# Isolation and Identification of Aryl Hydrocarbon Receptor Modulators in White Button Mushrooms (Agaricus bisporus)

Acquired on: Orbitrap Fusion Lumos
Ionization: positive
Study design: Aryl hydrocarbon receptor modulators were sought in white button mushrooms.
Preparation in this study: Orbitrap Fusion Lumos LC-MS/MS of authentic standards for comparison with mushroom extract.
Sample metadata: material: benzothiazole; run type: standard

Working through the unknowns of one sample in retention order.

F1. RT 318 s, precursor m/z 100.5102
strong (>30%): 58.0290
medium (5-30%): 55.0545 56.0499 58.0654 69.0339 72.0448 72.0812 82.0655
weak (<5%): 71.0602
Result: Formula: undetermined. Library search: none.

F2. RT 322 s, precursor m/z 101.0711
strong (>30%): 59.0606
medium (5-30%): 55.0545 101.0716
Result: Ion C4H9N2O+, likely [M+H]+ of C4H8N2O; structure open. (p = 0.89).
Peak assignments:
  59.0606 C2H7N2+ (loss of C2H2O)
  101.0716 C4H9N2O+ (precursor)

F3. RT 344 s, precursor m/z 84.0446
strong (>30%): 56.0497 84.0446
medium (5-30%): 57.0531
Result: Ion formula probably C4H6NO+. A better scan would help confirm this. (p = 0.84).
Peak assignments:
  56.0497 C3H6N+ (loss of CO)
  84.0446 C4H6NO+ (precursor)

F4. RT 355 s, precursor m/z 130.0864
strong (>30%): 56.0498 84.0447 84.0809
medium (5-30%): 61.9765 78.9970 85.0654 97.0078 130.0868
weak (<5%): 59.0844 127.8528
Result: [M+H]+ of C6H11NO2; best candidate, uncertain: Pipecolic acid, O=C(O)C1CCCCN1. Likely class: Carboxylic acids and derivatives. (p = 0.66).
Peak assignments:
  56.0498 C3H6N+ (loss of C3H6O2)
  84.0447 C4H6NO+ (loss of C2H6O)
  84.0809 C5H10N+ (loss of CH2O2)
  85.0654 C5H9O+ (loss of CH3NO)
  130.0868 C6H12NO2+ (precursor)
Chance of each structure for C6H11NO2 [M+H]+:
  Pipecolic acid, O=C(O)C1CCCCN1 66%
  none of these 34%

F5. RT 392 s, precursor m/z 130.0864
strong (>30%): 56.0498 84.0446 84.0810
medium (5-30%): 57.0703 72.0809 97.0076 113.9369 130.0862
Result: [M+H]+ of C6H11NO2; best candidate, uncertain: Pipecolic acid, O=C(O)C1CCCCN1. Likely class: Carboxylic acids and derivatives. (p = 0.67).
Peak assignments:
  56.0498 C3H6N+ (loss of C3H6O2)
  57.0703 C4H9+ (loss of C2H3NO2)
  72.0809 C4H10N+ (loss of C2H2O2)
  84.0446 C4H6NO+ (loss of C2H6O)
  84.0810 C5H10N+ (loss of CH2O2)
  130.0862 C6H12NO2+ (precursor)
Chance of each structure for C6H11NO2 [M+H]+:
  Pipecolic acid, O=C(O)C1CCCCN1 67%
  none of these 33%

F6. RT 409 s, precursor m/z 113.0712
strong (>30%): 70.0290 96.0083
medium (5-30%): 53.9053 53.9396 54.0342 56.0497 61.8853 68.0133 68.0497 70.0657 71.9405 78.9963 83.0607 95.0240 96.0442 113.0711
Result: Ion formula probably C5H9N2O+. (p = 0.71).
Peak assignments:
  54.0342 C3H4N+ (loss of C2H5NO)
  56.0497 C3H6N+ (loss of C2H3NO)
  68.0133 C3H2NO+ (loss of C2H7N)
  68.0497 C4H6N+ (loss of CH3NO)
  70.0290 C3H4NO+ (loss of C2H5N)
  70.0657 C4H8N+ (loss of HNCO)
  83.0607 C4H7N2+ (loss of CH2O)
  96.0442 C5H6NO+ (loss of NH3)
  113.0711 C5H9N2O+ (precursor)

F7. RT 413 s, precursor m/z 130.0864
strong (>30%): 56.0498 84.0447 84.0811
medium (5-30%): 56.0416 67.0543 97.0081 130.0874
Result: [M+H]+ of C6H11NO2; best candidate, uncertain: Pipecolic acid, O=C(O)C1CCCCN1. Likely class: Carboxylic acids and derivatives. (p = 0.67).
Peak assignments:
  56.0498 C3H6N+ (loss of C3H6O2)
  67.0543 C5H7+ (loss of CH5NO2)
  84.0447 C4H6NO+ (loss of C2H6O)
  84.0811 C5H10N+ (loss of CH2O2)
  130.0874 C6H12NO2+ (precursor)
Chance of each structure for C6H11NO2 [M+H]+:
  Pipecolic acid, O=C(O)C1CCCCN1 67%
  none of these 33%

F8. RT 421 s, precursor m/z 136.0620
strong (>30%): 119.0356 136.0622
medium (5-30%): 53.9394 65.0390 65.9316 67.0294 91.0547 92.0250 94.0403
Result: Precursor loses NH3 to 119.0356. By mass alone: 119.0356 C5H3N4+, 94.0403 C4H4N3+, 92.0250 C4H2N3+, 91.0547 C7H7+, 67.0294 C3H3N2+, 65.0390 C5H5+. Possible markers: 91.0547 (benzyl or tropylium). Formula: undetermined. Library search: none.

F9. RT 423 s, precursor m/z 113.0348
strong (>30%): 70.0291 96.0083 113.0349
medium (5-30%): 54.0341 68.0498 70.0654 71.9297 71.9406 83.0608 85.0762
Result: Likely Uracil, O=c1cc[nH]c(=O)[nH]1 (C4H4N2O2, [M+H]+). Likely class: Diazines. (p = 0.72).
Peak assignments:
  54.0341 C3H4N+ (loss of CHNO2)
  70.0291 C3H4NO+ (loss of HNCO)
  96.0083 C4H2NO2+ (loss of NH3)
  113.0349 C4H5N2O2+ (precursor)
Chance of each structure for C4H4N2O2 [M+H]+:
  Uracil, O=c1cc[nH]c(=O)[nH]1 72%
  4-iminooxazin-3-one, N=c1cco[nH]c1=O 4%
  none of these 24%

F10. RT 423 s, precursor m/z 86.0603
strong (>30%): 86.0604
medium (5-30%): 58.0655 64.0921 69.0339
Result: Ion C4H8NO+, likely [M+H]+ of C4H7NO; structure open. (p = 0.72).
Peak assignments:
  58.0655 C3H8N+ (loss of CO)
  69.0339 C4H5O+ (loss of NH3)
  86.0604 C4H8NO+ (precursor)
Chance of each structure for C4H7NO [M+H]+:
  Methacrylamide, C=C(C)C(N)=O 30%
  3-methyl-2H-oxet-2-amine, CC1=COC1N 5%
  3-methylazetidin-2-one, CC1CNC1=O 3%
  none of these 62%

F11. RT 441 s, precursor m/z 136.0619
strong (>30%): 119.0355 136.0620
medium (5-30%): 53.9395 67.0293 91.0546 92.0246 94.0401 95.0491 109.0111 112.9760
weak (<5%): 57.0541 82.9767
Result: Ion formula C5H6N5+; adduct and structure open. A better scan would help confirm this.

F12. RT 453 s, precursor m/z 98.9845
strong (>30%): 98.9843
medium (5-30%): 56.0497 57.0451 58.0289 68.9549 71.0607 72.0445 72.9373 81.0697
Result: Formula: undetermined. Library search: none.

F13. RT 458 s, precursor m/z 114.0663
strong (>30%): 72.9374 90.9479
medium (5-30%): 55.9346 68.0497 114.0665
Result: Ion formula probably C4H8N3O+. A better scan would help confirm this. Much of the strong signal is not assigned to this ion.

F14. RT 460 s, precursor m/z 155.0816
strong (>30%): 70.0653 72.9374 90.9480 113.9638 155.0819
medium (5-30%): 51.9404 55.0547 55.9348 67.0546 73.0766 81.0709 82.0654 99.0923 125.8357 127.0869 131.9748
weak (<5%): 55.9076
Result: Ion formula probably C7H11N2O2+. Much of the strong signal is not assigned to this ion.

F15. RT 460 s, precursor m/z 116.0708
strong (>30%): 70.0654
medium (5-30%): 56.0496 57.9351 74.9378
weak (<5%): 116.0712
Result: Likely Proline, O=C(O)C1CCCN1 or a close isomer (C5H9NO2, [M+H]+). Likely class: Carboxylic acids and derivatives. (p = 0.77).
Peak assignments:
  56.0496 C3H6N+ (loss of C2H4O2)
  70.0654 C4H8N+ (loss of CH2O2)
  116.0712 C5H10NO2+ (precursor)
Chance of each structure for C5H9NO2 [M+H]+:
  Proline, O=C(O)C1CCCN1 38%
  2-(prop-1-enylamino)acetic acid, CC=CNCC(=O)O 3%
  none of these 59%

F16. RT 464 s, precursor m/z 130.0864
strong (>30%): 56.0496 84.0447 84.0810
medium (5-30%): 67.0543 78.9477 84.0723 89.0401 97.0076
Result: [M+H]+ of C6H11NO2; best candidate, uncertain: Pipecolic acid, O=C(O)C1CCCCN1. Likely class: Carboxylic acids and derivatives. (p = 0.66).
Peak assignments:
  56.0496 C3H6N+ (loss of C3H6O2)
  67.0543 C5H7+ (loss of CH5NO2)
  84.0447 C4H6NO+ (loss of C2H6O)
  84.0810 C5H10N+ (loss of CH2O2)
Chance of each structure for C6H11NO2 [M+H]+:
  Pipecolic acid, O=C(O)C1CCCCN1 66%
  none of these 34%
